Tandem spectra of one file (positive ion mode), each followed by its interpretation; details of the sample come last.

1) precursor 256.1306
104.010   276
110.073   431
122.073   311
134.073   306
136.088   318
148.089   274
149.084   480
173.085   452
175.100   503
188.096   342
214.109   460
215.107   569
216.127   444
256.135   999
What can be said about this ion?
Mass differences fit C6H10O4 to 110.073. No formula scored well. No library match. Retention 7.7 min.

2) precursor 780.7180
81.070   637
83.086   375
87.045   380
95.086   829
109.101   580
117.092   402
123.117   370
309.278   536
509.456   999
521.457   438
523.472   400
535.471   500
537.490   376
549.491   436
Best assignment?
Fragments with one fitting formula: 123.117 C9H15+, 109.101 C8H13+, 95.086 C7H11+, 87.045 C4H7O2+, 83.086 C6H11+, 81.070 C6H9+. No formula scored well. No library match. Retention 7.4 min.

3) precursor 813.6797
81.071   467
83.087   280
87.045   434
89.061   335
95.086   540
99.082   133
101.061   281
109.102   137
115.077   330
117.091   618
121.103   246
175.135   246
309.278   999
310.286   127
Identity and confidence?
Fragments with one fitting formula: 109.102 C8H13+, 95.086 C7H11+, 83.087 C6H11+. No formula scored well. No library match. Retention 7.3 min.

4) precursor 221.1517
95.061   260 "C5H7N2+"
97.077   371 "C5H9N2+"
109.076   279 "C6H9N2+"
110.072   523 "C5H8N3+"
111.092   505 "C6H11N2+"
112.087   999 "C5H10N3+"
136.087   342 "C7H10N3+ (C3H7N3 lost)"
137.082   327 "C6H9N4+ (C4H8N2 lost)"
138.104   546
163.100   263
176.093   266 "C8H10N5+ (C2H7N lost)"
179.093   271
179.129   350
221.155   450
Best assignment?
C10H17N6+; most likely C10H16N6 as [M+H]+. No structure assigned. A better scan would help confirm this. Confidence 0.77. Retention 6.8 min.

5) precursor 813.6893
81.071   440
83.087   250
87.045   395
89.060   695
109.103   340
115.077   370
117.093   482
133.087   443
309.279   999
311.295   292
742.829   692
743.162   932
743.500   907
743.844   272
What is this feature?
Fragments with one fitting formula: 89.060 C4H9O2+. Possible markers: 89.060 (polyethylene glycol unit). No formula scored well. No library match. Retention 7.7 min.

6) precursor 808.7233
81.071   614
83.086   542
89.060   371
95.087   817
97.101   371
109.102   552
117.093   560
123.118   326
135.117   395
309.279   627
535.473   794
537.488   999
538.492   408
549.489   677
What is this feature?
Fragments with one fitting formula: 135.117 C10H15+, 109.102 C8H13+, 97.101 C7H13+, 89.060 C4H9O2+, 83.086 C6H11+. Possible markers: 89.060 (polyethylene glycol unit). No formula scored well. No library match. Retention 7.3 min.

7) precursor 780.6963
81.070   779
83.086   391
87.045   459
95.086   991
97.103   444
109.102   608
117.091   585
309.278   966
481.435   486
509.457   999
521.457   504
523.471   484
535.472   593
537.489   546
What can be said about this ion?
Fragments with one fitting formula: 109.102 C8H13+, 95.086 C7H11+, 87.045 C4H7O2+, 83.086 C6H11+, 81.070 C6H9+. No formula scored well. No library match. Retention 6.9 min.

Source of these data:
Source given for the study: environmental samples
Mass spectrometer: Q Exactive
Preparation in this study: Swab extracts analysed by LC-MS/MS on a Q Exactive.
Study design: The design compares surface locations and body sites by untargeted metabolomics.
Area: passenger
Material: car surface swab
Project: MS Human habitat Group 3
